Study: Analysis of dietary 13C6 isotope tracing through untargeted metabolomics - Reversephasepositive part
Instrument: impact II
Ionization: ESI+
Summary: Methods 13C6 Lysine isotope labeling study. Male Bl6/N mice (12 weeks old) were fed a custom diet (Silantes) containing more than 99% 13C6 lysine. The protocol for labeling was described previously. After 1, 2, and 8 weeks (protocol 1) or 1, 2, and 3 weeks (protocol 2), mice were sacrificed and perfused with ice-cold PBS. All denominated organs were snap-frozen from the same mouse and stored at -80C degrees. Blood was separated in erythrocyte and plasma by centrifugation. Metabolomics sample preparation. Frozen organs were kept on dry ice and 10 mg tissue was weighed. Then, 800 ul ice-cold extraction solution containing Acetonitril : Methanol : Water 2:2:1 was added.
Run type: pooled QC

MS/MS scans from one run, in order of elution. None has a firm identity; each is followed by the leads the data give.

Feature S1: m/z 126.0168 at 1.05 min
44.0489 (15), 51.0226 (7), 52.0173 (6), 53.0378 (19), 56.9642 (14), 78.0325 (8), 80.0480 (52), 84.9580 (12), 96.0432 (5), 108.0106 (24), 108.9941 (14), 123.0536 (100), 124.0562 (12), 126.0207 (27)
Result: By mass alone: 78.0325 C5H4N+, 52.0173 C3H2N+, 51.0226 C4H3+.

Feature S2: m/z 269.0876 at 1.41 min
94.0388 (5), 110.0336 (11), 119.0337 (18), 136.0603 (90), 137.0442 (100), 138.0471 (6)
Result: [M+H]+ of C10H12N4O5, probably Inosine, O=c1nc[nH]c2c1ncn2C1OC(CO)C(O)C1O. Likely class: Purine nucleosides.
Peak formulas, by exact mass: 94.0388 C4H4N3+ (C6H9NO5 lost) | 110.0336 C4H4N3O+ (C6H9NO4 lost) | 119.0337 C5H3N4+ (C5H10O5 lost) | 137.0442 C5H5N4O+ (C5H8O4 lost)
Structure candidates for C10H12N4O5 [M+H]+, most likely first: 0.89 Inosine, O=c1nc[nH]c2c1ncn2C1OC(CO)C(O)C1O | 0.11 none of these

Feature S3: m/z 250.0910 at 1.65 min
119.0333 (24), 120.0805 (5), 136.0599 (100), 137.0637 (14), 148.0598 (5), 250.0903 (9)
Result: No annotation.

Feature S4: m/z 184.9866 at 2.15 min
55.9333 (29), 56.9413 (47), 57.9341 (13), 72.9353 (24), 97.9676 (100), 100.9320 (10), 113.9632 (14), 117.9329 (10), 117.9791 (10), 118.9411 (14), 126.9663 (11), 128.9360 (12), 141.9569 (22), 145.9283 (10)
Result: Reads as inorganic or metal-containing ion.

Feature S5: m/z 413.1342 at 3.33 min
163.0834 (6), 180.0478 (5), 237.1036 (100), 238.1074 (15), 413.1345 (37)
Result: Ion C18H25N2O7S+, likely [M+H]+ of C18H24N2O7S; structure open. Likely class: Organooxygen compounds.
Peak formulas, by exact mass: 180.0478 C5H10NO6+ | 237.1036 C12H17N2OS+ (C6H8O6 lost) | 413.1345 C18H25N2O7S+ precursor
Structure candidates for C18H24N2O7S [M+H]+, most likely first: 0.28 Cc1cc(OC2OC(C(=O)O)C(O)C(O)C2O)cc(C)c1NC1=NCCCS1 | 0.26 Cc1ccc(OC2OC(C(=O)O)C(O)C(O)C2O)c(C)c1NC1=NCCCS1 | 0.46 none of these

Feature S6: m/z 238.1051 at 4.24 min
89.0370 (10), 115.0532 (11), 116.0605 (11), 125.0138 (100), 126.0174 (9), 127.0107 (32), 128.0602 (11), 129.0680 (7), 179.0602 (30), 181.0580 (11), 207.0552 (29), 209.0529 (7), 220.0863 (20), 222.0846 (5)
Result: By mass alone: 129.0680 C10H9+, 115.0532 C9H7+, 89.0370 C7H5+.

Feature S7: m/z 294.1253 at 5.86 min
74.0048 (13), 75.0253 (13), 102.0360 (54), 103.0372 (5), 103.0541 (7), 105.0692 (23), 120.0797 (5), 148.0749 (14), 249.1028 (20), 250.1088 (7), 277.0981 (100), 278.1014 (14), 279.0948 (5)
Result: Best ion formula, uncertain: C14H20N3O2S+.
Peak formulas, by exact mass: 74.0048 C2H4NS+ | 75.0253 C3H7S+ | 102.0360 C4H8NS+ (C10H12N2O2 lost) | 103.0541 C8H7+ (C6H13N3O2S lost) | 105.0692 C8H9+ (C6H11N3O2S lost) | 120.0797 C8H10N+ (C6H10N2O2S lost) | 148.0749 C9H10NO+ (C5H10N2OS lost) | 249.1028 C13H17N2OS+ (CH3NO lost) | 277.0981 C14H17N2O2S+ (NH3 lost)

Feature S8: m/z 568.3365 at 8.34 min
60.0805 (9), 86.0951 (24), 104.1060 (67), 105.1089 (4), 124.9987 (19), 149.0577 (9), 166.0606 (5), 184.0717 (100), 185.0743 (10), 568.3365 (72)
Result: A weak lead: LPC 22:6, C30H50NO7P, [M+H]+.
Peak formulas, by exact mass: 60.0805 C3H10N+ | 86.0951 C5H12N+ | 104.1060 C5H14NO+ | 124.9987 C2H6O4P+ | 149.0577 C9H9O2+ | 166.0606 C5H13NO3P+ | 184.0717 C5H15NO4P+ | 568.3365 C30H51NO7P+ precursor
